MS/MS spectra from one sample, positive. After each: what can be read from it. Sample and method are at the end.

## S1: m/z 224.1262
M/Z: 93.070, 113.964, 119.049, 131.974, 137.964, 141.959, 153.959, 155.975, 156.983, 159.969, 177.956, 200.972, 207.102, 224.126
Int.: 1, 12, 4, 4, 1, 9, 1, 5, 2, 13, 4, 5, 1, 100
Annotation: The ion is C10H19NNaO3+. This ion alone may not settle the call. RT 336 s.

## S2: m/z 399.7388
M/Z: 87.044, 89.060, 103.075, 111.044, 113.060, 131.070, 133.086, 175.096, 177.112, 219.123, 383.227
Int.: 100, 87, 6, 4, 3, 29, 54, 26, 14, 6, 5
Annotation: Fragments with one fitting formula: 133.086 C6H13O3+, 131.070 C6H11O3+, 103.075 C5H11O2+, 89.060 C4H9O2+, 87.044 C4H7O2+. Often a marker: 133.086 (polyethylene glycol unit), 89.060 (polyethylene glycol unit); isomers are possible. RT 274 s.

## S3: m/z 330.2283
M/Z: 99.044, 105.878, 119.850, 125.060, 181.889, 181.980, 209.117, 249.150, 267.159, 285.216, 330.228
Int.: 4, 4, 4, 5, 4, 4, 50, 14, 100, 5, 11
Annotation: Assigned ions: 267.159 C15H23O4+, 249.150 C15H21O3+. Likely Arteether, CCOC1OC2OC3(C)CCC4C(C)CCC(C1C)C24OO3 (C17H28O5, [M+NH4]+). (p = 0.86). RT 316 s.
Candidates for C17H28O5 [M+NH4]+, with the chance of each: Arteether, CCOC1OC2OC3(C)CCC4C(C)CCC(C1C)C24OO3, p=86% | none of these, p=14%

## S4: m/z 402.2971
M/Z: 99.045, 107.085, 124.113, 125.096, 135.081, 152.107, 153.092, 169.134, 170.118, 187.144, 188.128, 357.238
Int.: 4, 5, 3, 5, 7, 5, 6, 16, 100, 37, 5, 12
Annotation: Ranked ion formulas (unconfirmed): C20H40N3O5+ (93% of fragment height). Losses from the precursor: C2H7N to 357.238. Fragments with one fitting formula: 170.118 C9H16NO2+, 169.134 C9H17N2O+, 153.092 C9H13O2+, 152.107 C9H14NO+, 135.081 C9H11O+. RT 389 s.

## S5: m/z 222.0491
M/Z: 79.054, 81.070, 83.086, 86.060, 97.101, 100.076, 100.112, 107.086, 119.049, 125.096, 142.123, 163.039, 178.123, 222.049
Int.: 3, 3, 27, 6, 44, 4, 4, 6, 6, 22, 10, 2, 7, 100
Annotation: Tentatively 8-bromooctanamide, NC(=O)CCCCCCCBr (C8H16BrNO, [M+H]+). Likely class: Fatty Acyls. (p = 0.50). RT 421 s.
Candidates for C8H16BrNO [M+H]+, with the chance of each: 8-bromooctanamide, NC(=O)CCCCCCCBr, p=50% | none of these, p=50%

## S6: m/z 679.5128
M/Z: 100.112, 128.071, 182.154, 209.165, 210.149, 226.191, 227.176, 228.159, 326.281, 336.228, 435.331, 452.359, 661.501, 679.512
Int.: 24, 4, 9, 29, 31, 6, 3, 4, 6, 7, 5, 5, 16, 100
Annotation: [M+H]+ of C36H66N6O6; a weak lead is O=C1CCCCC(=O)NCCCCCCNC(=O)CCCCC(=O)NCCCCCCNC(=O)CCCCC(=O)NCCCCCCN1 or something close to it. (p = 0.51). RT 326 s.
Candidates for C36H66N6O6 [M+H]+, with the chance of each: O=C1CCCCC(=O)NCCCCCCNC(=O)CCCCC(=O)NCCCCCCNC(=O)CCCCC(=O)NCCCCCCN1, p=35% | none of these, p=65%

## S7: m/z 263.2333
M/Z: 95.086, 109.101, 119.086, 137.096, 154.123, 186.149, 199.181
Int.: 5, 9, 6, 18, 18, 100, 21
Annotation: Ranked ion formulas (unconfirmed): C13H31N2O3+ (81% of fragment height). Top candidate: [M+H]+ of C13H30N2O3. Under C13H31N2O3+: main product ions: 199.181 C11H23N2O+, 186.149 C10H20NO2+, 137.096 C9H13O+, 109.101 C8H13+. RT 350 s.

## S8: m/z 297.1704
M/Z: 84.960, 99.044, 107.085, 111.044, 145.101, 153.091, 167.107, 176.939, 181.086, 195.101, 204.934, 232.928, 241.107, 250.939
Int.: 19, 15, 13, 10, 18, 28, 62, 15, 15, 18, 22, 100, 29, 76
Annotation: Tentative composition C16H25O5+. A better scan would help confirm this. RT 476 s.

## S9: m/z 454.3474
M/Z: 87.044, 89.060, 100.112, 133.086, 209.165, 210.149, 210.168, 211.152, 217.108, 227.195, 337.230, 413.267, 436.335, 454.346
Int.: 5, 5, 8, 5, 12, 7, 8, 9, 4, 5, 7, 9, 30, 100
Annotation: The ion is C24H45N4O4+. What was isolated is the M+1 isotope of that ion. RT 284 s.

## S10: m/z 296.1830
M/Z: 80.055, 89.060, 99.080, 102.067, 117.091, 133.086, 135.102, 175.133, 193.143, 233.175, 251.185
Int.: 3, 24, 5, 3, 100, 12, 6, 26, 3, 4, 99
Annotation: Ranked ion formulas (unconfirmed): C14H27NNaO4+ (90% of fragment height). Fragments with one fitting formula: 135.102 C6H15O3+, 133.086 C6H13O3+, 117.091 C6H13O2+, 89.060 C4H9O2+. Often a marker: 89.060 (polyethylene glycol unit); isomers are possible. RT 277 s.

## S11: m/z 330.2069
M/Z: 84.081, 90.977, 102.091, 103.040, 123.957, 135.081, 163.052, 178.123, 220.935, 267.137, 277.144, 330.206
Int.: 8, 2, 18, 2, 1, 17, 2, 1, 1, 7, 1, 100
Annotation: [M+H]+ of C20H27NO3; a weak lead is CN(C)CC(O)COc1ccc(C(C)(C)c2ccc(O)cc2)cc1 or something close to it. (p = 0.51). RT 375 s.
Candidates for C20H27NO3 [M+H]+, with the chance of each: CN(C)CC(O)COc1ccc(C(C)(C)c2ccc(O)cc2)cc1, p=35% | CCNCC(O)COc1ccc(C(C)(C)c2ccc(O)cc2)cc1 (in silico), p=7% | none of these, p=58%

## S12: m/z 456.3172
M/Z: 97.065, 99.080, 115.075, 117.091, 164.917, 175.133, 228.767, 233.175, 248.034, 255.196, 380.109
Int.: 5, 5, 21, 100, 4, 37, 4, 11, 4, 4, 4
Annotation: Fragment formulas: 233.175 C12H25O4+, 175.133 C9H19O3+, 117.091 C6H13O2+, 115.075 C6H11O2+. Likely formula C21H42O9 ([M+NH4]+, ion C21H46NO9+). (p = 0.78). RT 490 s.

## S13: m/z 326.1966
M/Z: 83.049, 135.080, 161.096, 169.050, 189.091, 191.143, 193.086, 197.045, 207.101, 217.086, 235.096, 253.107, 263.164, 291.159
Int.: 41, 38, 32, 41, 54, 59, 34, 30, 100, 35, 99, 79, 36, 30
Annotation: Main product ions: 253.107 C13H17O5+, 207.101 C12H15O3+, 191.143 C13H19O+, 169.050 C8H9O4+, 135.080 C9H11O+, 83.049 C5H7O+. Tentative composition C17H28NO5+. (p = 0.73). RT 430 s.

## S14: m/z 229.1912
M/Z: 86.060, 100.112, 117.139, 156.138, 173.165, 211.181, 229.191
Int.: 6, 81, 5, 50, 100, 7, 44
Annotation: Likely N-[6-(propanoylamino)hexyl]propanamide, CCC(=O)NCCCCCCNC(=O)CC (C12H24N2O2, [M+H]+). (p = 0.74). RT 256 s.
Candidates for C12H24N2O2 [M+H]+, with the chance of each: N-[6-(propanoylamino)hexyl]propanamide, CCC(=O)NCCCCCCNC(=O)CC, p=74% | none of these, p=26%

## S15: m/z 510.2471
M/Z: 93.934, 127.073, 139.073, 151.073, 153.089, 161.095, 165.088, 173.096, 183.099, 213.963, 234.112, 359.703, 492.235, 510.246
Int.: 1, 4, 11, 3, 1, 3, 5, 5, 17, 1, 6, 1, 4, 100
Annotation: Tentative composition C25H32N7O5+. (p = 0.58). RT 392 s.
Candidates for C25H31N7O5 [M+H]+, with the chance of each: CC(C)(c1ccc(OCC(O)CNc2nc(N)nc(N)n2)cc1)c1ccc(OCC2CNC(=O)O2)cc1 (in silico), p=19% | none of these, p=81%

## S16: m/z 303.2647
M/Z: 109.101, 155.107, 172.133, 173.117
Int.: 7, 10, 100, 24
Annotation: Ranked ion formulas (unconfirmed): C16H35N2O3+ (91% of fragment height). Top candidate: [M+H]+ of C16H34N2O3. Fragments with one fitting formula: 173.117 C9H17O3+, 172.133 C9H18NO2+, 109.101 C8H13+. RT 428 s.

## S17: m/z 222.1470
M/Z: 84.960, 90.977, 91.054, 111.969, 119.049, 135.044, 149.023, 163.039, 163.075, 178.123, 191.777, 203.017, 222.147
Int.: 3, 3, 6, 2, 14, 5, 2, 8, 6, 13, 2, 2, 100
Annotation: Tentative composition C11H21NNaO2+. RT 333 s.

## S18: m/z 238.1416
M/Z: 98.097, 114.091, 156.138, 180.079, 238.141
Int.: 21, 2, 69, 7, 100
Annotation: Likely formula C11H21NO3 ([M+Na]+, ion C11H21NNaO3+). This ion alone may not settle the call. (p = 0.83). RT 331 s.

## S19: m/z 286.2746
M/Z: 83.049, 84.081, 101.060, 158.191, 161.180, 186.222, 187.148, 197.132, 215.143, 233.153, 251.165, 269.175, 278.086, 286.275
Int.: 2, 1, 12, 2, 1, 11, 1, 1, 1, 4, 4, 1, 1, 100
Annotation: Likely formula C17H36NO2 ([M]+, ion C17H36NO2+). (p = 0.83). RT 482 s.
Candidates for C17H36NO2 [M]+, with the chance of each: CCCCCCCCCC[N+](C)(C)CCCCC(=O)O (in silico), p=19% | none of these, p=81%

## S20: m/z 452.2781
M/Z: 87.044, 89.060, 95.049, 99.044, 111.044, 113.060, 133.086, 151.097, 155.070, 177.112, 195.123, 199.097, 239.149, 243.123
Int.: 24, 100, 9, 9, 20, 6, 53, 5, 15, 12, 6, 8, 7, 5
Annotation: Tentative composition C21H43NO7P+. This spectrum alone may not be enough to confirm it. (p = 0.55). RT 284 s.

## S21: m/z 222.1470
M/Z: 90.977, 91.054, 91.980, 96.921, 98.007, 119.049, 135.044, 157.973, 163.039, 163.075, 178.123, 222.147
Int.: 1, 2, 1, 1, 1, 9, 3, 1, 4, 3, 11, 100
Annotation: Tentative composition C11H21NNaO2+. RT 383 s.

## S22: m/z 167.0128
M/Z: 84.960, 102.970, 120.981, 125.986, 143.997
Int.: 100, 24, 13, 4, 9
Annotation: Likely inorganic or metal-containing ion. (p = 0.80). RT 295 s.

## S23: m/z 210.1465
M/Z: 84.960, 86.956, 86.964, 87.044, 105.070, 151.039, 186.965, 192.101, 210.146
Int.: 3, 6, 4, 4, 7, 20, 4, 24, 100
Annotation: Fragments with one fitting formula: 87.044 C4H7O2+. RT 306 s.

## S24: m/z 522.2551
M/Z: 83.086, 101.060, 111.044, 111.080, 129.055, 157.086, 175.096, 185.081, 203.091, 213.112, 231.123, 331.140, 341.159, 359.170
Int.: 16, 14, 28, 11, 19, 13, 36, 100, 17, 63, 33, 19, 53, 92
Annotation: Tentative composition C23H40NO12+. RT 432 s.

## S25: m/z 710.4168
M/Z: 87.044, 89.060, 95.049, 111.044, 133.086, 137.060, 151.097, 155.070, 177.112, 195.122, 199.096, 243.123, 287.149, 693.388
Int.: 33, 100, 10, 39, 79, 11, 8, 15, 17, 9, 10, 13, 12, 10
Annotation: Ranked ion formulas (unconfirmed): C30H64NO17+ (97% of fragment height). Fragments with one fitting formula: 133.086 C6H13O3+, 111.044 C6H7O2+, 95.049 C6H7O+, 89.060 C4H9O2+, 87.044 C4H7O2+. Often a marker: 133.086 (polyethylene glycol unit), 89.060 (polyethylene glycol unit); isomers are possible. RT 259 s.

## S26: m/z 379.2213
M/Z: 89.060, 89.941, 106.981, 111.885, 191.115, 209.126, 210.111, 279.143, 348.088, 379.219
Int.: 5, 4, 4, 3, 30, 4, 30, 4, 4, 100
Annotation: Likely formula C18H32N2O5 ([M+Na]+, ion C18H32N2NaO5+). (p = 0.87). RT 389 s.

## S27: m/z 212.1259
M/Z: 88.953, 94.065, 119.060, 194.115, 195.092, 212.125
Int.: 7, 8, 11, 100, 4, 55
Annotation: Main product ions: 194.115 C9H17NNaO2+, 94.065 C6H8N+. Tentative composition C9H19NNaO3+. (p = 0.57). RT 251 s.
Candidates for C9H19NO3 [M+Na]+, with the chance of each: CCC(C)C(C)NC(CO)C(=O)O, p=7% | 2-(hexylamino)-3-hydroxypropanoic acid, CCCCCCNC(CO)C(=O)O, p=6% | CCCC(C)NC(C(=O)O)C(C)O, p=5% | none of these, p=82%

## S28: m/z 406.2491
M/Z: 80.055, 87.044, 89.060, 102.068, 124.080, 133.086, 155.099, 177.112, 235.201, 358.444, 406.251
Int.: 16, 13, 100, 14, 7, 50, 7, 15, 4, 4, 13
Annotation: Fragments with one fitting formula: 133.086 C6H13O3+, 89.060 C4H9O2+, 87.044 C4H7O2+. Often a marker: 133.086 (polyethylene glycol unit), 89.060 (polyethylene glycol unit); isomers are possible. RT 313 s.

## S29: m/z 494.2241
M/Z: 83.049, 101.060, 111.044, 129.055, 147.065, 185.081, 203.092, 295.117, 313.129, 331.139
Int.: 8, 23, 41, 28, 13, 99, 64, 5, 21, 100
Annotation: Tentatively O=C(O)CCCCC(=O)OCC(COC(=O)CCCCC(=O)O)OC(=O)CCCCC(=O)O (C21H32O12, [M+NH4]+). (p = 0.70). RT 380 s.
Candidates for C21H32O12 [M+NH4]+, with the chance of each: O=C(O)CCCCC(=O)OCC(COC(=O)CCCCC(=O)O)OC(=O)CCCCC(=O)O, p=70% | none of these, p=30%

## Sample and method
Acquired on: Q Exactive
Method: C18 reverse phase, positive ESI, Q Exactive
Run type: blank
Title: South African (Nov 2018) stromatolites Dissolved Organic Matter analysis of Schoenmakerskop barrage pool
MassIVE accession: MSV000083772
